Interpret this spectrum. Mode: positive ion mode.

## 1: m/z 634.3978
617.409 = 3;
205.107 = 4;
191.127 = 3;
177.112 = 4;
147.101 = 11 [C7H15O3+];
133.086 = 29;
131.070 = 2;
117.054 = 3;
103.075 = 16 [C5H11O2+];
101.060 = 7 [C5H9O2+];
89.060 = 68 [C4H9O2+];
87.044 = 22 [C4H7O2+];
73.029 = 100 [C3H5O2+];
59.049 = 34 [C3H7O+]
Which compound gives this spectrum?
Likely formula C28H56O14 ([M+NH4]+, ion C28H60NO14+). This scan alone may not settle the call. Confidence 0.78. RT 291 s.
Chance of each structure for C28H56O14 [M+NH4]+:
  24% CC(C)(C)OC(=O)COCCOCCOCCOCCOCCOCCOCCOCCOCCOCCOCCO
  8% COC(=O)COCCOCCOCCOCCOCCOCCOCCOCCOCCOCCOCCOC(C)C
  3% CCOCCOCCOCCOCCOCCOCCOCCOCCOCCOCCOCCOCCC(=O)OC
  65% not listed

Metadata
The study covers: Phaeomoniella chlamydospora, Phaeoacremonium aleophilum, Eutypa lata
Instrument: Q Exactive
This injection: material: fungal culture extract
Project: Fungal Siderophores
